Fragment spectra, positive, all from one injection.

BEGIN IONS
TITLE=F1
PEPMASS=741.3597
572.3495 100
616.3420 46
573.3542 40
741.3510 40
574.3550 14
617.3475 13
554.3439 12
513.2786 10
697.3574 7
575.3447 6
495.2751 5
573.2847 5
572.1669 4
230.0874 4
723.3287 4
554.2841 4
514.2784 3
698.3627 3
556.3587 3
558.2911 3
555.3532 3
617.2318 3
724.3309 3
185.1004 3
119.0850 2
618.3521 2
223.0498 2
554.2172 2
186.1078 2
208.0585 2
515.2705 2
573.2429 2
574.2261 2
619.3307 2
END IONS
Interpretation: Candidate ion formulas, none certain: C39H53N2O12+ (score 0.08, explains 94%). Observed at 3.9 min.

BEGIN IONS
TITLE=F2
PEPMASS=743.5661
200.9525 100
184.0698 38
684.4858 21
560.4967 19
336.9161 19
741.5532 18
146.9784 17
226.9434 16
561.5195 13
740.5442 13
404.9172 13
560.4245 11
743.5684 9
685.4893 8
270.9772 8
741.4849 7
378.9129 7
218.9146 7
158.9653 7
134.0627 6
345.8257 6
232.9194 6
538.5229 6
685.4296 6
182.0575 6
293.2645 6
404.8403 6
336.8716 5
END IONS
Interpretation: Best ion formula, uncertain: C39H81N2NaO7P+. A better scan would help confirm this. Observed at 8.3 min.

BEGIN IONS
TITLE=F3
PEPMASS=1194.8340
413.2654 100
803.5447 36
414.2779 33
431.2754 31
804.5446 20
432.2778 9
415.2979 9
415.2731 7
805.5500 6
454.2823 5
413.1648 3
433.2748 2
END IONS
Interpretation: Best ion formula, uncertain: C70H116NO14+. Another ion of the same compound would help confirm this. Confidence 0.87. Observed at 5.1 min.
Peak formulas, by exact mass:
- 413.2654 C26H37O4+
- 414.2779 C29H36NO+
- 415.2979 C30H39O+
- 431.2754 C33H35+
- 454.2823 C24H40NO7+
- 803.5447 C50H75O8+

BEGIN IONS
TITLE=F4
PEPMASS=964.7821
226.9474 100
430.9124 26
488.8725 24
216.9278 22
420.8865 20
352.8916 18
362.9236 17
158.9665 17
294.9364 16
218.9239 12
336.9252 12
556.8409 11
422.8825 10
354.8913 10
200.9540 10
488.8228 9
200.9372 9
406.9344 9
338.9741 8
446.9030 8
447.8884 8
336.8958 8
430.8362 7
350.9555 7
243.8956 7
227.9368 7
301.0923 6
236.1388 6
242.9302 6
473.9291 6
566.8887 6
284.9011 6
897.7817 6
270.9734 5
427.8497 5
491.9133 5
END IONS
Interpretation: Probably not a sample metabolite as such: salt cluster ion, C13H13O26ClNa15+. Confidence 0.72. Observed at 12.1 min.

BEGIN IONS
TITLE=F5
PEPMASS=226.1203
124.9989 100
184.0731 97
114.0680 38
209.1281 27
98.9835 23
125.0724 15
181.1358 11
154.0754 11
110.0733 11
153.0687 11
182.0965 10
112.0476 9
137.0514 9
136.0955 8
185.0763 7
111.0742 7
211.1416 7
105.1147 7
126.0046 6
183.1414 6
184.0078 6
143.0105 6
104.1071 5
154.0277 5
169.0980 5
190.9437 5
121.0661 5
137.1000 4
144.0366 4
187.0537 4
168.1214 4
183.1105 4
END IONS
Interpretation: Best ion formula, uncertain: C8H21NO4P+. The call may need more than this one scan. Confidence 0.78. Observed at 0.3 min.
Peak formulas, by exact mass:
- 98.9835 H4O4P+
- 104.1071 C5H14NO+
- 124.9989 C2H6O4P+
- 169.0980 C6H18O3P+ loss of C2H3NO
- 184.0731 C5H15NO4P+ loss of C3H6

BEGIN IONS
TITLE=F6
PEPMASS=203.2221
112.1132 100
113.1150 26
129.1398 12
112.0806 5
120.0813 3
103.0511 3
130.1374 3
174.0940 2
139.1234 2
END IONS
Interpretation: Best ion formula, uncertain: C10H27N4+. Much of the strong signal is not assigned to this ion. Observed at 3.6 min.

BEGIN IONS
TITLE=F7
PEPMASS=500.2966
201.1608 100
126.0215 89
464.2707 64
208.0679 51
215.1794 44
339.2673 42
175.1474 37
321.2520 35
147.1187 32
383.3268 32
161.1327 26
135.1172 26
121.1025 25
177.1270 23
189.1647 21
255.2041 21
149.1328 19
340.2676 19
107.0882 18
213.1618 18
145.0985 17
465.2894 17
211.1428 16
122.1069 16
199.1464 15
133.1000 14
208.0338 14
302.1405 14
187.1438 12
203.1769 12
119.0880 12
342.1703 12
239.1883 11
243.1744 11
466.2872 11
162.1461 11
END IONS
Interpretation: Small ions: 161.1327 C12H17+, 149.1328 C11H17+, 135.1172 C10H15+. Observed at 5.5 min.

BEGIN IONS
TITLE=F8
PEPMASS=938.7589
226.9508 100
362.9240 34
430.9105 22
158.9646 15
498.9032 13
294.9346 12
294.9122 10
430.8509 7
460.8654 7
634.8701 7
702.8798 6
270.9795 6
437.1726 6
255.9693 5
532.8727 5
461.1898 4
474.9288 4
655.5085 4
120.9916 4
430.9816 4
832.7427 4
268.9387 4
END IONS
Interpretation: Probably not a sample metabolite as such: salt cluster ion, C11H15O24Cl2Na13K+. Confidence 0.62. Observed at 12.0 min.

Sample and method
Source given for the study: animalia
Mass spectrometer: maXis
Preparation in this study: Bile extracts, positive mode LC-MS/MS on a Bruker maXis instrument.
Material: bile
Method: positive mode LC-MS/MS, maXis
Study: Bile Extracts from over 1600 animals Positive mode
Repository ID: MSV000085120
